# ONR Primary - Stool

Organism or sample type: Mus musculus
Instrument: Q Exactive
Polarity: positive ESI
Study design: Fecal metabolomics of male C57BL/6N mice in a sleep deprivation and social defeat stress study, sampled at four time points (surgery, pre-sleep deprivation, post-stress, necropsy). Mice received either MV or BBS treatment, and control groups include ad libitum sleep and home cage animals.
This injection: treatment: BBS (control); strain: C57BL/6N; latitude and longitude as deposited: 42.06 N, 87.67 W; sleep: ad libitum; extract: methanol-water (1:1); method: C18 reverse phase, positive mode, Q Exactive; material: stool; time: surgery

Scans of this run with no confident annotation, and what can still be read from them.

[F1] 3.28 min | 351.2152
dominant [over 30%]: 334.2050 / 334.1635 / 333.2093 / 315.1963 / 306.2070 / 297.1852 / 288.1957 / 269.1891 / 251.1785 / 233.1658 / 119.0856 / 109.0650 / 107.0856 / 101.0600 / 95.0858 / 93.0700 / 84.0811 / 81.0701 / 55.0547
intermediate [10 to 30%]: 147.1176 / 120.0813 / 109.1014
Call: Low-mass fragments fit 120.0813 C8H10N+, 119.0856 C9H11+, 109.1014 C8H13+, 109.0650 C7H9O+, 107.0856 C8H11+, 101.0600 C5H9O2+, 95.0858 C7H11+, 93.0700 C7H9+, 84.0811 C5H10N+, 81.0701 C6H9+, 55.0547 C4H7+. Often a marker: 120.0813 (phenylalanine immonium), 84.0811 (lysine or pipecolate immonium); isomers are possible.

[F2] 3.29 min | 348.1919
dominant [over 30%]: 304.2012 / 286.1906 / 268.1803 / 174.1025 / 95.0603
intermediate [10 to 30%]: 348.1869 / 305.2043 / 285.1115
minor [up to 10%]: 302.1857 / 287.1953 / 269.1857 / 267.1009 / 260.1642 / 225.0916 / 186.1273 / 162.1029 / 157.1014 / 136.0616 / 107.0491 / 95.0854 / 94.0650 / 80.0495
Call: Candidate ion formulas, none certain: C18H26N3O4+ 0.79. Top candidate: [M+H]+ of C18H25N3O4. Under C18H26N3O4+: fragments: 304.2012 C17H26N3O2+, 302.1857 C17H24N3O2+, 286.1906 C17H24N3O+, 268.1803 C17H22N3+, 260.1642 C16H22NO2+, 225.0916 C15H13O2+, 186.1273 C13H16N+, 174.1025 C10H12N3+, 162.1029 C9H12N3+, 107.0491 C7H7O+, 95.0603 C5H7N2+, 94.0650 C6H8N+, 80.0495 C5H6N+.

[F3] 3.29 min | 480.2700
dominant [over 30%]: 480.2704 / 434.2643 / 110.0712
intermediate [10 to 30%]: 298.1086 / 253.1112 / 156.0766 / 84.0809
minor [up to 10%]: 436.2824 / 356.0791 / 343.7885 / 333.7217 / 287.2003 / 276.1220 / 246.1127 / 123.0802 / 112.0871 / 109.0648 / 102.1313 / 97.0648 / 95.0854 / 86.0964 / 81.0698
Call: Mass differences fit CH2O2 to 434.2643. Low-mass fragments fit 156.0766 C6H10N3O2+, 123.0802 C8H11O+, 112.0871 C5H10N3+, 110.0712 C5H8N3+, 109.0648 C7H9O+, 97.0648 C6H9O+, 95.0854 C7H11+, 86.0964 C5H12N+, 84.0809 C5H10N+, 81.0698 C6H9+. Often a marker: 110.0712 (histidine immonium), 84.0809 (lysine or pipecolate immonium); isomers are possible.

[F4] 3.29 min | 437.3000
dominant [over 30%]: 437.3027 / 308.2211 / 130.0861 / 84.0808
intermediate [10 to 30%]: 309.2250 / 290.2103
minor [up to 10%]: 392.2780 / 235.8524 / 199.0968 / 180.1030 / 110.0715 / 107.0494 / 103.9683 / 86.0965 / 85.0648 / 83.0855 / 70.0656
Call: Candidate ion formulas, none certain: C24H41N2O5+ 0.85. Top candidate: [M+H]+ of C24H40N2O5. Under C24H41N2O5+: main product ions: 308.2211 C18H30NO3+, 290.2103 C18H28NO2+, 130.0861 C6H12NO2+, 84.0808 C5H10N+.

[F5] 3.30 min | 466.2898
dominant [over 30%]: 466.2926 [C24H40N3O6+ (precursor)] / 156.0766 [C6H10N3O2+] / 110.0712 [C5H8N3+]
intermediate [10 to 30%]: 84.0812 [C5H10N+]
minor [up to 10%]: 448.2826 / 402.2755 [C23H36N3O3+] / 361.1460 / 313.7527 / 152.1791 / 130.0868 / 125.0965 / 107.0856 [C8H11+] / 105.0701 [C8H9+] / 95.0856 [C7H11+] / 81.0701 [C6H9+] / 75.8739 / 73.8771 / 70.0657 / 67.0548 [C5H7+] / 65.0441 / 63.9033
Call: Tentative composition C24H40N3O6+.

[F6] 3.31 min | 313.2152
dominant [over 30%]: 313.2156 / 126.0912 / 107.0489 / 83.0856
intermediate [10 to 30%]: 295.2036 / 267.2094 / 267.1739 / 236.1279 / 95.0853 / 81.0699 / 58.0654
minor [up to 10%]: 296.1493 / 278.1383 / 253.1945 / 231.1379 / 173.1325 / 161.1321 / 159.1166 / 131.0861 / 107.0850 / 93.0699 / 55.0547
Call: Tentative composition C21H29O2+. This ion alone may not settle the call.

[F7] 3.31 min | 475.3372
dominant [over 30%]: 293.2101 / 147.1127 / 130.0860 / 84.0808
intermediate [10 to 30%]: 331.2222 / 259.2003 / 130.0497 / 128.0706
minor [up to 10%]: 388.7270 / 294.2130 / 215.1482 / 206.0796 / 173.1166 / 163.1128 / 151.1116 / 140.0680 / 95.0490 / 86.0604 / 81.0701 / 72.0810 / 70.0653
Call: Low-mass fragments fit 151.1116 C10H15O+, 147.1127 C6H15N2O2+, 130.0497 C5H8NO3+, 128.0706 C6H10NO2+, 95.0490 C6H7O+, 84.0808 C5H10N+, 81.0701 C6H9+, 70.0653 C4H8N+. Often a marker: 84.0808 (lysine or pipecolate immonium); isomers are possible.

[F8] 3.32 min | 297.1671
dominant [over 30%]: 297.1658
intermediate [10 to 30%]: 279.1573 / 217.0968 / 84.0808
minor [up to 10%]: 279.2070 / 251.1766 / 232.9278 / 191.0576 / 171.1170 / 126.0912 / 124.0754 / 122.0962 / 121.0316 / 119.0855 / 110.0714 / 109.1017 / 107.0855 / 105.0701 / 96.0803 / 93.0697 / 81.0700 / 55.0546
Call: Mass differences fit H2O to 279.1573. Candidate ion formulas, none certain: C12H21N6O3+ 0.70. Top candidate: [M+H]+ of C12H20N6O3. Under C12H21N6O3+: fragment formulas: 279.1573 C12H19N6O2+, 126.0912 C7H12NO+, 124.0754 C7H10NO+, 122.0962 C8H12N+, 110.0714 C5H8N3+, 109.1017 C8H13+, 107.0855 C8H11+, 105.0701 C8H9+, 96.0803 C6H10N+, 93.0697 C7H9+, 84.0808 C5H10N+, 81.0700 C6H9+, 55.0546 C4H7+.

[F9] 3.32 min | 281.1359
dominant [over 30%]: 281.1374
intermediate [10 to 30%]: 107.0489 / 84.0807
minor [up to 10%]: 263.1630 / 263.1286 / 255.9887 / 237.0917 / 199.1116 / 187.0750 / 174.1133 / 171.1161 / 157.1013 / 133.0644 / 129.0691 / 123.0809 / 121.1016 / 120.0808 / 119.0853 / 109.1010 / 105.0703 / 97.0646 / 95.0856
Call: Low-mass fragments fit 171.1161 C13H15+, 157.1013 C12H13+, 123.0809 C8H11O+, 121.1016 C9H13+, 120.0808 C8H10N+, 119.0853 C9H11+, 109.1010 C8H13+, 105.0703 C8H9+, 97.0646 C6H9O+, 95.0856 C7H11+, 84.0807 C5H10N+. Often a marker: 120.0808 (phenylalanine immonium), 84.0807 (lysine or pipecolate immonium); isomers are possible.

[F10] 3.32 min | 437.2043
dominant [over 30%]: 437.2038 [C23H30N2NaO5+ (precursor)] / 290.2106 [C18H28NO2+] / 84.0807 [C5H10N+]
intermediate [10 to 30%]: 308.2221 / 255.0648 [C15H11O4+] / 204.1019 [C12H14NO2+] / 137.0228 [C7H5O3+]
minor [up to 10%]: 262.1538 / 234.1479 [C14H20NO2+] / 211.1080 [C10H15N2O3+] / 180.1013 [C10H14NO2+] / 145.1014 [C11H13+] / 139.0389 [C7H7O3+] / 130.0862 [C6H12NO2+] / 127.0775 / 86.0966 [C5H12N+] / 85.0647 [C5H9O+] / 72.0809 [C4H10N+] / 70.0654 [C4H8N+] / 67.0544 [C5H7+] / 61.9214 / 51.0774
Call: Tentative composition C23H30N2NaO5+. This ion alone may not settle the call.

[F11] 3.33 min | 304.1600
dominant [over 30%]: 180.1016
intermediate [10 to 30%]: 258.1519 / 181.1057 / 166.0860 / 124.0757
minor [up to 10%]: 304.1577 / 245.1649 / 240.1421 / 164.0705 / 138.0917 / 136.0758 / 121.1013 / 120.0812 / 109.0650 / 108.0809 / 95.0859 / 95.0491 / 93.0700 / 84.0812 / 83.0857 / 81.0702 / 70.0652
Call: Low-mass fragments fit 138.0917 C8H12NO+, 95.0859 C7H11+.

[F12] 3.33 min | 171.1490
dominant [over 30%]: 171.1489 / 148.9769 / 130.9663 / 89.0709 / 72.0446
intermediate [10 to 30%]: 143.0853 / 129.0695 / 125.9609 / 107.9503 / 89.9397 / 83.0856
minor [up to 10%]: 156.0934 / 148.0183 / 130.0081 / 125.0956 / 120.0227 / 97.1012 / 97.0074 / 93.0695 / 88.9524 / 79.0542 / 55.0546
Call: Tentatively 3-Cyclohexyl-1,1-dimethylurea, CN(C)C(=O)NC1CCCCC1 (C9H18N2O, [M+H]+).

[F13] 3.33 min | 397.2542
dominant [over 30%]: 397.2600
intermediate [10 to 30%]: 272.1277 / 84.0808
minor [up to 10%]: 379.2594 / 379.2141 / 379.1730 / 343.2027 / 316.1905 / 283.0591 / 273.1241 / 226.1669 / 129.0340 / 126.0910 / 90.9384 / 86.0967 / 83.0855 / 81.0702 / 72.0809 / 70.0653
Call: Low-mass fragments fit 86.0967 C5H12N+, 84.0808 C5H10N+, 83.0855 C6H11+, 81.0702 C6H9+, 72.0809 C4H10N+, 70.0653 C4H8N+. Often a marker: 84.0808 (lysine or pipecolate immonium), 70.0653 (proline immonium); isomers are possible.

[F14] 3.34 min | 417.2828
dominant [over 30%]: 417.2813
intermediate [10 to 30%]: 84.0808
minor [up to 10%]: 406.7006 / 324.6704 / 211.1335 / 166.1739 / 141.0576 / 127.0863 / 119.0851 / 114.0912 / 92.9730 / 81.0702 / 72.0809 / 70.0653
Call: Low-mass fragments fit 119.0851 C9H11+, 114.0912 C6H12NO+, 84.0808 C5H10N+, 81.0702 C6H9+, 72.0809 C4H10N+, 70.0653 C4H8N+. Often a marker: 84.0808 (lysine or pipecolate immonium), 70.0653 (proline immonium); isomers are possible.

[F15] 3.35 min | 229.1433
dominant [over 30%]: 229.1423 [C12H21O4+ (precursor)] / 165.1272 [C11H17O+] / 147.1167 [C11H15+]
intermediate [10 to 30%]: 193.1223 [C12H17O2+] / 175.1117 [C12H15O+] / 157.1014 [C12H13+] / 123.1167 [C9H15+] / 121.1013 [C9H13+] / 119.0854 [C9H11+] / 105.0698 [C8H9+] / 91.0542 [C7H7+] / 81.0700 [C6H9+]
minor [up to 10%]: 183.1168 / 148.1205 / 129.0699 [C10H9+] / 107.0857 [C8H11+] / 97.0650 [C6H9O+] / 93.0700 [C7H9+] / 83.0858 / 70.0654 / 69.0702 [C5H9+] / 67.0546 [C5H7+]
Call: Probably FA 12:2;O2, C12H20O4, as [M+H]+.

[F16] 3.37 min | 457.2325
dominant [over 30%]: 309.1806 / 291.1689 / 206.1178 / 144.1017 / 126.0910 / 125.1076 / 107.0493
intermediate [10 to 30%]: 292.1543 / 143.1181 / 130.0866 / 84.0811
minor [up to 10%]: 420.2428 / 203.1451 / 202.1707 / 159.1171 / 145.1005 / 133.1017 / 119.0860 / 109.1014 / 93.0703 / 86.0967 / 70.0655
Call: Candidate ion formulas, none certain: C25H33N2O6+ 0.63. Under C25H33N2O6+: main product ions: 309.1806 C16H25N2O4+, 292.1543 C16H22NO4+, 291.1689 C16H23N2O3+, 206.1178 C12H16NO2+, 159.1171 C12H15+, 145.1005 C11H13+, 144.1017 C7H14NO2+, 143.1181 C7H15N2O+, 133.1017 C10H13+, 130.0866 C6H12NO2+, 126.0910 C7H12NO+, 125.1076 C7H13N2+, 119.0860 C9H11+, 109.1014 C8H13+, 107.0493 C7H7O+, 93.0703 C7H9+, 86.0967 C5H12N+, 84.0811 C5H10N+, 70.0655 C4H8N+.

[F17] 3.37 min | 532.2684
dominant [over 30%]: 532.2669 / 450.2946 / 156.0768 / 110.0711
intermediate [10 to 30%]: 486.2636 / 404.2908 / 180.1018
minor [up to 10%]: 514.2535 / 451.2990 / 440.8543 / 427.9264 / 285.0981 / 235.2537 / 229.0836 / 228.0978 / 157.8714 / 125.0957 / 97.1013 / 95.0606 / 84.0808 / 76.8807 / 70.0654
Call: Mass differences fit CH2O2 to 486.2636. Candidate ion formulas, none certain: C24H42N3O8S+ 0.53. Top candidate: [M+H]+ of C24H41N3O8S. Under C24H42N3O8S+: main product ions: 486.2636 C23H40N3O6S+, 450.2946 C24H40N3O5+, 404.2908 C23H38N3O3+, 228.0978 C9H14N3O4+, 180.1018 C10H14NO2+, 156.0768 C6H10N3O2+, 110.0711 C5H8N3+, 95.0606 C5H7N2+.

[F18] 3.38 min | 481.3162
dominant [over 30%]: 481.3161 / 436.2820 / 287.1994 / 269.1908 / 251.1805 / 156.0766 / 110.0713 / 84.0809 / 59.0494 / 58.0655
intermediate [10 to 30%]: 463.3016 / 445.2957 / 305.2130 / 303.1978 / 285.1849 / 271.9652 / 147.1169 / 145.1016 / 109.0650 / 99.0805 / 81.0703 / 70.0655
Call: Mass differences fit 2 H2O to 445.2957. Low-mass fragments fit 156.0766 C6H10N3O2+, 147.1169 C11H15+, 145.1016 C11H13+, 110.0713 C5H8N3+, 109.0650 C7H9O+, 99.0805 C6H11O+, 84.0809 C5H10N+, 81.0703 C6H9+, 70.0655 C4H8N+, 59.0494 C3H7O+, 58.0655 C3H8N+. Often a marker: 110.0713 (histidine immonium), 84.0809 (lysine or pipecolate immonium); isomers are possible. Candidate ion formulas, none certain: C28H41N4O3+ 0.09.

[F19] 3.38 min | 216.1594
dominant [over 30%]: 216.1593 [C11H22NO3+ (precursor)] / 198.1485 [C11H20NO2+]
intermediate [10 to 30%]: 194.0406 / 185.0355 / 72.0446 [C3H6NO+]
minor [up to 10%]: 180.1379 [C11H18NO+] / 176.0305 / 171.1168 / 162.8198 / 145.1008 [C11H13+] / 129.0696 / 109.1011 [C8H13+] / 107.0852 [C8H11+] / 105.0696 [C8H9+] / 100.0756 [C5H10NO+] / 95.0857 [C7H11+] / 93.0697 [C7H9+] / 84.0807 [C5H10N+] / 80.0498 [C5H6N+] / 74.0603 [C3H8NO+] / 69.0703 [C5H9+] / 67.0545 [C5H7+]
Call: Tentative composition C11H22NO3+.

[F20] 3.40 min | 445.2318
dominant [over 30%]: 301.1541 [C17H21N2O3+] / 267.1707 [C14H23N2O3+] / 250.1435 [C14H20NO3+] / 137.0598 [C8H9O2+] / 89.0597 / 72.0810 [C4H10N+]
intermediate [10 to 30%]: 302.1579 / 290.1029 [C15H16NO5+] / 287.2007 [C19H27O2+] / 269.1894 [C19H25O+] / 251.1793 [C19H23+] / 179.0705 [C10H11O3+] / 133.0855 / 118.0862 [C5H12NO2+]
minor [up to 10%]: 320.1118 [C16H18NO6+] / 168.1023 [C9H14NO2+] / 152.0703 [C8H10NO2+] / 116.0705 [C5H10NO2+] / 109.0652 [C7H9O+] / 95.0853 [C7H11+] / 84.0810 [C5H10N+] / 70.0655 [C4H8N+]
Call: Likely formula C24H32N2O6 ([M+H]+, ion C24H33N2O6+).
Ranked candidates for C24H32N2O6 [M+H]+: JBIR-94, COc1cc(CCC(=O)NCCCCNC(=O)CCc2ccc(O)c(OC)c2)ccc1O, p=0.40; COc1ccc(CCC(=O)NCCCCNC(=O)CCc2ccc(OC)c(O)c2)cc1O (in silico), p=0.03; none of these, p=0.57

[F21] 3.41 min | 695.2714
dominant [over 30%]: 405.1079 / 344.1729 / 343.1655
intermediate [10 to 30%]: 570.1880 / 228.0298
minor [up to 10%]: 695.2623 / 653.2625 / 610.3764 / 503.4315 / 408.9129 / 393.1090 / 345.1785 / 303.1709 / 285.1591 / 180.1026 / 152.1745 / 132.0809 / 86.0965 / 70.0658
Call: Low-mass fragments fit 132.0809 C9H10N+, 70.0658 C4H8N+.

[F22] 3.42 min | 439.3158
dominant [over 30%]: 439.3172 [C24H43N2O5+ (precursor)] / 310.2370 [C18H32NO3+]
intermediate [10 to 30%]: 394.2953 [C23H40NO4+] / 292.2263 [C18H30NO2+] / 84.0809 [C5H10N+]
minor [up to 10%]: 422.2884 / 421.2611 / 395.2955 / 378.3011 / 378.1851 / 319.0356 / 311.2405 / 293.2319 / 282.1303 / 180.1023 / 138.1279 [C9H16N+] / 130.0862 [C6H12NO2+] / 110.0713 / 86.0965 [C5H12N+] / 81.0703 / 70.0657 / 67.0545
Call: Tentative composition C24H43N2O5+. A better scan would help confirm this.
